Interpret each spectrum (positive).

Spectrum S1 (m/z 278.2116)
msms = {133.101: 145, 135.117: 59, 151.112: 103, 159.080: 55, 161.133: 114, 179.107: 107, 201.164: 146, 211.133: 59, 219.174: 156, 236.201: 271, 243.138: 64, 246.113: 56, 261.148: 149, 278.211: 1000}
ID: Likely formula C17H27NO2 ([M+H]+, ion C17H28NO2+). Estimated probability 0.87. Elutes at 7.9 min.
Annotated peaks: 278.211: C17H28NO2+ (precursor); 236.201: C15H26NO+ loss of C2H2O; 219.174: C15H23O+ loss of C2H5NO; 201.164: C15H21+ loss of C2H7NO2; 179.107: C11H15O2+ loss of C6H13N; 161.133: C12H17+; 151.112: C10H15O+; 135.117: C10H15+

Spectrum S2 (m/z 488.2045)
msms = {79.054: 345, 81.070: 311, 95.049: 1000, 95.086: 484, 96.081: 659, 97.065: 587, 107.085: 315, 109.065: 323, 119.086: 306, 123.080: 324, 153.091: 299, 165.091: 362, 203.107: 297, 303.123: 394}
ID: Candidate ion formulas, none certain: C22H35NO9P+ 0.69; C27H31NNaO6+ 0.27. If right, neutral C22H34NO9P, [M+H]+. Assuming C22H35NO9P+: fragments: 303.123 C17H19O5+, 203.107 C13H15O2+, 165.091 C10H13O2+, 153.091 C9H13O2+, 123.080 C8H11O+, 119.086 C9H11+, 109.065 C7H9O+, 107.085 C8H11+, 97.065 C6H9O+, 96.081 C6H10N+, 95.086 C7H11+, 95.049 C6H7O+, 81.070 C6H9+, 79.054 C6H7+. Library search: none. Elutes at 7.7 min.

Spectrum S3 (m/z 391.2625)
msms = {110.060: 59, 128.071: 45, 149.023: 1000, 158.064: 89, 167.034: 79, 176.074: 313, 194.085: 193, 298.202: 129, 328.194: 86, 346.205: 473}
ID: Losses from the precursor: C2H7N to 346.205. Candidate ion formulas, none certain: C19H39N2O4S+ 0.74. If right, neutral C19H38N2O4S, [M+H]+. Assuming C19H39N2O4S+: assigned ions: 346.205 C17H32NO4S+, 328.194 C17H30NO3S+, 298.202 C16H28NO4+, 194.085 C7H16NO3S+, 176.074 C7H14NO2S+, 167.034 C8H7O4+, 158.064 C7H12NOS+, 149.023 C8H5O3+, 128.071 C6H10NO2+, 110.060 C6H8NO+. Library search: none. Elutes at 8.0 min.

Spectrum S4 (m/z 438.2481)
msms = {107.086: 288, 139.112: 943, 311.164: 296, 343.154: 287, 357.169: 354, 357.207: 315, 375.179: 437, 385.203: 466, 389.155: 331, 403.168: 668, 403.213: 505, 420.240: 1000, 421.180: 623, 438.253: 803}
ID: Small ions: 139.112 C9H15O+, 107.086 C8H11+. No formula scored well. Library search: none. Elutes at 7.4 min.

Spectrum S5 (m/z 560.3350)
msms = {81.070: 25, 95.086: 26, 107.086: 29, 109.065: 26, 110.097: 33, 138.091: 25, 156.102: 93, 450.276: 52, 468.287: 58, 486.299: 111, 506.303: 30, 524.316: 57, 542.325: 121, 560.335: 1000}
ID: Losses from the precursor: H2O to 542.325, 3 H2O to 506.303. Candidate ion formulas, none certain: C28H51NO8P+ 0.90. If right, neutral C28H50NO8P, [M+H]+. Assuming C28H51NO8P+: assigned ions: 542.325 C28H49NO7P+, 506.303 C28H45NO5P+, 486.299 C25H45NO6P+, 468.287 C25H43NO5P+, 450.276 C25H41NO4P+, 156.102 C8H14NO2+, 138.091 C8H12NO+, 110.097 C7H12N+, 109.065 C7H9O+, 107.086 C8H11+, 95.086 C7H11+, 81.070 C6H9+. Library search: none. Elutes at 7.3 min.

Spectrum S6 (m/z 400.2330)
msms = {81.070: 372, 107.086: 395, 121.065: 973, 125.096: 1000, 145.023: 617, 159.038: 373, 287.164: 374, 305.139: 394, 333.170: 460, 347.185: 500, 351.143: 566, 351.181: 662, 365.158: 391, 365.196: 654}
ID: Ion formula probably C20H34NO7+. Estimated probability 0.81. Elutes at 7.6 min.
Annotated peaks: 365.196: C20H29O6+ loss of H2O + NH3; 351.181: C19H27O6+ loss of CH7NO; 347.185: C20H27O5+ loss of 2 H2O + NH3; 333.170: C19H25O5+ loss of CH9NO2; 305.139: C17H21O5+ loss of C3H13NO2; 287.164: C18H23O3+; 125.096: C8H13O+; 121.065: C8H9O+; 107.086: C8H11+; 81.070: C6H9+

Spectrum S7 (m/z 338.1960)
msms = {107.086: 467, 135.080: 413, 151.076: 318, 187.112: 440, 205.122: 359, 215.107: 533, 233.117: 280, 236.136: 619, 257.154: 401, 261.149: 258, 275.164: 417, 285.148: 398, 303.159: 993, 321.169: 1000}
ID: Losses from the precursor: NH3 to 321.169, H2O + NH3 to 303.159. Small ions: 151.076 C9H11O2+, 135.080 C9H11O+, 107.086 C8H11+. No formula scored well. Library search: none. Elutes at 7.3 min.

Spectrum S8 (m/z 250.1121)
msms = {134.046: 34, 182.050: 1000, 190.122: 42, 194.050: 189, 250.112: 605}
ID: Likely N-(3-methylbut-2-enyl)-2-methylsulfanyl-7H-purin-6-amine, CSc1nc(NCC=C(C)C)c2[nH]cnc2n1 (C11H15N5S, [M+H]+). Likely class: Imidazopyrimidines. Estimated probability 0.76. Elutes at 7.0 min.
Annotated peaks: 250.112: C11H16N5S+ (precursor); 194.050: C7H8N5S+ loss of C4H8; 182.050: C6H8N5S+ loss of C5H8
Candidates for C11H15N5S [M+H]+, with the chance of each: N-(3-methylbut-2-enyl)-2-methylsulfanyl-7H-purin-6-amine, CSc1nc(NCC=C(C)C)c2[nH]cnc2n1 (0.76); something else (0.24)

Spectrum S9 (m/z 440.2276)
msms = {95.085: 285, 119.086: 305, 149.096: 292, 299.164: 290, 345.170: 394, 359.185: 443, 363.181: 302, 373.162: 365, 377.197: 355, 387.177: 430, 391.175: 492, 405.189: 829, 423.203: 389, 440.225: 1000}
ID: Small ions: 149.096 C10H13O+, 119.086 C9H11+, 95.085 C7H11+. No formula scored well. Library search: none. Elutes at 7.7 min.

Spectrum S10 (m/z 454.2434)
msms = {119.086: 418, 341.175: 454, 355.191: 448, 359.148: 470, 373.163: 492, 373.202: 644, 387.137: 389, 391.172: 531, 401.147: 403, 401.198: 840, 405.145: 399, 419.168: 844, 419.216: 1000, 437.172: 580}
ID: Ion formula C23H36NO8+; adduct and structure open. Estimated probability 1.00. Elutes at 7.0 min.
Annotated peaks: 373.202: C22H29O5+ loss of CH7NO3; 355.191: C22H27O4+ loss of CH9NO4; 341.175: C21H25O4+; 119.086: C9H11+

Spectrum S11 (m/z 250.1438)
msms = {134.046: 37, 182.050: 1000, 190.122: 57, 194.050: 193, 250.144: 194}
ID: Ion formula C14H20NO3+; adduct and structure open. A better scan would help confirm this. Some main peaks are unassigned, so the spectrum may be mixed. Elutes at 7.0 min.

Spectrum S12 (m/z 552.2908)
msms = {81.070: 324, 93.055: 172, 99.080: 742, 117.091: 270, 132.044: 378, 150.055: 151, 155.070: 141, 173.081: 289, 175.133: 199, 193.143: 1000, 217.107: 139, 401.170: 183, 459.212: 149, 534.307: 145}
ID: Small ions: 173.081 C8H13O4+, 155.070 C8H11O3+, 117.091 C6H13O2+, 99.080 C6H11O+, 93.055 C3H9O3+, 81.070 C6H9+. No formula scored well. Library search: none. Elutes at 7.2 min.

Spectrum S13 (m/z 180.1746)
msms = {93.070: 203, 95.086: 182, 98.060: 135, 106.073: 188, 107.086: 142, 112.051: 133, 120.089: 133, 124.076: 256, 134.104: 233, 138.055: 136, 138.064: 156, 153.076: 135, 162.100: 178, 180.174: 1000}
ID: Ion formula probably C12H22N+. Elutes at 7.2 min.

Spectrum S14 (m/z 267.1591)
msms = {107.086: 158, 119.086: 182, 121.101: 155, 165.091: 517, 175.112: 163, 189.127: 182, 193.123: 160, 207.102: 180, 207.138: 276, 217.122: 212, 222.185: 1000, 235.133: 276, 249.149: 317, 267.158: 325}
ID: Ion formula C15H23O4+; adduct and structure open. Estimated probability 1.00. Elutes at 7.7 min.
Annotated peaks: 267.158: C15H23O4+ (precursor); 249.149: C15H21O3+ loss of H2O; 235.133: C14H19O3+ loss of CH4O; 217.122: C14H17O2+ loss of CH6O2; 207.138: C13H19O2+ loss of C2H4O2; 207.102: C12H15O3+ loss of C3H8O; 193.123: C12H17O2+ loss of C3H6O2; 189.127: C13H17O+ loss of C2H6O3; 175.112: C12H15O+ loss of C3H8O3; 165.091: C10H13O2+; 121.101: C9H13+; 119.086: C9H11+; 107.086: C8H11+

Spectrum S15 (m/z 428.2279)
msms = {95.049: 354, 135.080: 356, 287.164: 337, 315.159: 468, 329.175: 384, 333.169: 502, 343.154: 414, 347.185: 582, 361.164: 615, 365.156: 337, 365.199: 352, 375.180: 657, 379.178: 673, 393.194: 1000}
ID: Likely formula C21H30O8 ([M+NH4]+, ion C21H34NO8+). Estimated probability 0.95. Elutes at 7.3 min.
Annotated peaks: 375.180: C21H27O6+ loss of 2 H2O + NH3; 361.164: C20H25O6+ loss of CH9NO2; 347.185: C20H27O5+ loss of CH7NO3; 343.154: C20H23O5+ loss of CH11NO3; 333.169: C19H25O5+ loss of C2H9NO3; 329.175: C20H25O4+ loss of CH9NO4; 315.159: C19H23O4+; 287.164: C18H23O3+; 135.080: C9H11O+; 95.049: C6H7O+

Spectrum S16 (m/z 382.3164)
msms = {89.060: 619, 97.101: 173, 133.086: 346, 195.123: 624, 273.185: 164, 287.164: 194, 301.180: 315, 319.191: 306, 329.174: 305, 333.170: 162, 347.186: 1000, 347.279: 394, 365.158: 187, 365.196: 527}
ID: Losses from the precursor: H2O + NH3 to 347.279. Small ions: 97.101 C7H13+, 89.060 C4H9O2+. Often a marker: 89.060 (polyethylene glycol unit); isomers are possible. No formula scored well. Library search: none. Elutes at 7.9 min.

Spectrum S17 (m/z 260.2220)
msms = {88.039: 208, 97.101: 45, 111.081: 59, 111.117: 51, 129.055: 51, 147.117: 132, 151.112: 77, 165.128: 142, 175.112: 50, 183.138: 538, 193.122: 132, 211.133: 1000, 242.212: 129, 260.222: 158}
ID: Likely formula C14H29NO3 ([M+H]+, ion C14H30NO3+). Estimated probability 0.95. Elutes at 7.3 min.
Annotated peaks: 260.222: C14H30NO3+ (precursor); 242.212: C14H28NO2+ loss of H2O; 183.138: C11H19O2+ loss of C3H11NO; 165.128: C11H17O+ loss of C3H13NO2; 147.117: C11H15+; 129.055: C6H9O3+; 111.117: C8H15+; 111.081: C7H11O+; 97.101: C7H13+; 88.039: C3H6NO2+

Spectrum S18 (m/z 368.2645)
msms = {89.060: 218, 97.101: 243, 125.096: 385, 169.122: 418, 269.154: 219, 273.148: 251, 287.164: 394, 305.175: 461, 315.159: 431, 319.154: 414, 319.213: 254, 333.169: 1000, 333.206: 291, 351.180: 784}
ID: Likely formula C17H34O7 ([M+NH4]+, ion C17H38NO7+). Some main peaks are unassigned, so the spectrum may be mixed. Elutes at 7.2 min.

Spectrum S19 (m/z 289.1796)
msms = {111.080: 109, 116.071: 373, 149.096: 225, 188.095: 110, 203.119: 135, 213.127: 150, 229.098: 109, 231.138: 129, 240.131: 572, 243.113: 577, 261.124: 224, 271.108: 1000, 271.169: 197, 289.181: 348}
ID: Ion formula probably C18H25O3+. Elutes at 7.5 min.

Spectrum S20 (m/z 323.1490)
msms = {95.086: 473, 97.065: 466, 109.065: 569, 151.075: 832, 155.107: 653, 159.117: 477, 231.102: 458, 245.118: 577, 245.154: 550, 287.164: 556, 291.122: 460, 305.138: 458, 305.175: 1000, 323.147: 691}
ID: Ion formula C17H23O6+; adduct and structure open. Estimated probability 0.99. Elutes at 7.5 min.
Annotated peaks: 323.147: C17H23O6+ (precursor); 305.138: C17H21O5+ loss of H2O; 245.154: C16H21O2+ loss of CH2O4; 245.118: C15H17O3+ loss of C2H6O3; 231.102: C14H15O3+ loss of C3H8O3; 159.117: C12H15+; 155.107: C9H15O2+; 151.075: C9H11O2+; 109.065: C7H9O+; 97.065: C6H9O+; 95.086: C7H11+

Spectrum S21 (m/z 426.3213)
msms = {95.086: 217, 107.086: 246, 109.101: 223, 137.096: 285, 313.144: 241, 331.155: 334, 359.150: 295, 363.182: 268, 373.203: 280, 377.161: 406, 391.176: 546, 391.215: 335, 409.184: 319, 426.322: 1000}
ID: Small ions: 137.096 C9H13O+, 109.101 C8H13+, 107.086 C8H11+, 95.086 C7H11+. No formula scored well. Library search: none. Elutes at 7.4 min.

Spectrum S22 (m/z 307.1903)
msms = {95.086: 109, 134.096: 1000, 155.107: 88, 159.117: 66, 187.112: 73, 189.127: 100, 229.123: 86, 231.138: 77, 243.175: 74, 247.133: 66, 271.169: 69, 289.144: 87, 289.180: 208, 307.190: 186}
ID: Ion formula C18H27O4+; adduct and structure open. Some main peaks are unassigned, so the spectrum may be mixed. Elutes at 8.0 min.

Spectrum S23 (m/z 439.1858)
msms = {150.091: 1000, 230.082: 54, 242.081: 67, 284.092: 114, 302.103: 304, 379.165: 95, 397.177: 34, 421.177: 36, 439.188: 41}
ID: Ion formula probably C24H27N2O6+. Estimated probability 0.75. Elutes at 7.5 min.
Annotated peaks: 439.188: C24H27N2O6+ (precursor); 379.165: C22H23N2O4+ loss of C2H4O2; 302.103: C16H16NO5+; 284.092: C16H14NO4+; 242.081: C14H12NO3+; 230.082: C13H12NO3+; 150.091: C9H12NO+

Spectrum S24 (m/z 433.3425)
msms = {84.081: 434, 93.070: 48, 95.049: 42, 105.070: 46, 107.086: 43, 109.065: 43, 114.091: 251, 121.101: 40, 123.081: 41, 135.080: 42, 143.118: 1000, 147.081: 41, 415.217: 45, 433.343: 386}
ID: Ion formula probably C26H45N2O3+. Estimated probability 0.64. Elutes at 7.0 min.
Annotated peaks: 433.343: C26H45N2O3+ (precursor); 147.081: C10H11O+; 143.118: C7H15N2O+; 135.080: C9H11O+; 123.081: C8H11O+; 121.101: C9H13+; 114.091: C6H12NO+; 109.065: C7H9O+; 107.086: C8H11+; 105.070: C8H9+; 95.049: C6H7O+; 93.070: C7H9+; 84.081: C5H10N+

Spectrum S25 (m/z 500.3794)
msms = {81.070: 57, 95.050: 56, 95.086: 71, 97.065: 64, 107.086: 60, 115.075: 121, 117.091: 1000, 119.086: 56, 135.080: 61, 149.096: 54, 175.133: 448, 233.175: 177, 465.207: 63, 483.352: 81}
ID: Likely PPG (8), CC(O)COC(C)COC(C)COC(C)COC(C)COC(C)COC(C)COC(C)CO or a close isomer (C24H50O9, [M+NH4]+). Likely class: Organooxygen compounds. Estimated probability 0.82. Elutes at 7.6 min.
Annotated peaks: 483.352: C24H51O9+ loss of NH3; 233.175: C12H25O4+; 175.133: C9H19O3+; 149.096: C10H13O+; 135.080: C9H11O+; 119.086: C9H11+; 117.091: C6H13O2+; 115.075: C6H11O2+; 107.086: C8H11+; 97.065: C6H9O+; 95.086: C7H11+; 95.050: C6H7O+; 81.070: C6H9+
Candidates for C24H50O9 [M+NH4]+, with the chance of each: PPG (8), CC(O)COC(C)COC(C)COC(C)COC(C)COC(C)COC(C)COC(C)CO (0.22); something else (0.78)

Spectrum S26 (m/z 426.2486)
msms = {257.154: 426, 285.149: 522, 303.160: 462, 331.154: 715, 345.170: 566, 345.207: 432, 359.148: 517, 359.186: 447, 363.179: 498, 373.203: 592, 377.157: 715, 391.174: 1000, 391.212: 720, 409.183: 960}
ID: Likely formula C22H32O7 ([M+NH4]+, ion C22H36NO7+). Estimated probability 0.97. Elutes at 7.8 min.
Annotated peaks: 391.212: C22H31O6+ loss of H2O + NH3; 359.186: C21H27O5+ loss of CH9NO2; 345.207: C21H29O4+ loss of CH7NO3; 345.170: C20H25O5+ loss of C2H11NO2; 331.154: C19H23O5+ loss of C3H13NO2

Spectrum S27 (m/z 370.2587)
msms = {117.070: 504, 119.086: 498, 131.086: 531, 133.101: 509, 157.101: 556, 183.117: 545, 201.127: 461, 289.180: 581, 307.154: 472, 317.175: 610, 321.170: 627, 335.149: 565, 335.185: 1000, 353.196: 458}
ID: Likely formula C20H32O5 ([M+NH4]+, ion C20H36NO5+). Estimated probability 0.83. Elutes at 7.6 min.
Annotated peaks: 289.180: C18H25O3+ loss of C2H11NO2; 201.127: C14H17O+; 183.117: C14H15+; 157.101: C12H13+; 131.086: C10H11+; 119.086: C9H11+; 117.070: C9H9+

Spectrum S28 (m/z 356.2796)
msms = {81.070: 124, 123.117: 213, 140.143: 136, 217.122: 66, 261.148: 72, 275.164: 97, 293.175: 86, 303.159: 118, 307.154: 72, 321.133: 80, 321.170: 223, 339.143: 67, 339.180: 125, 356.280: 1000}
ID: Ion formula probably C20H38NO4+. A better scan would help confirm this. Elutes at 7.2 min.

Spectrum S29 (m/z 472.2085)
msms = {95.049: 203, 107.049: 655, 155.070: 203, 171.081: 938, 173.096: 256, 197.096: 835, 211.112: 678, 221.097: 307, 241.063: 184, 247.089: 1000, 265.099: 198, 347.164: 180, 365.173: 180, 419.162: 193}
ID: Ion formula probably C23H35ClNO7+. Estimated probability 0.65. Elutes at 7.5 min.
Annotated peaks: 419.162: C23H28ClO5+ loss of 2 H2O + NH3; 365.173: C17H30ClO6+; 347.164: C20H26ClNO2+•; 265.099: C15H18ClO2+; 247.089: C15H16ClO+; 241.063: C12H14ClO3+; 221.097: C16H13O+; 211.112: C15H15O+; 197.096: C14H13O+; 173.096: C12H13O+; 171.081: C12H11O+; 155.070: C8H11O3+; 107.049: C7H7O+; 95.049: C6H7O+

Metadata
Source given for the study: Ocean Environmental Samples
MS platform: Q Exactive
Study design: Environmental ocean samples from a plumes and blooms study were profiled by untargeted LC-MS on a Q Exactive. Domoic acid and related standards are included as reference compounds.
Method: Q Exactive LC-MS
Data set: 220420 PlumesBlooms EnvMetabOrbi
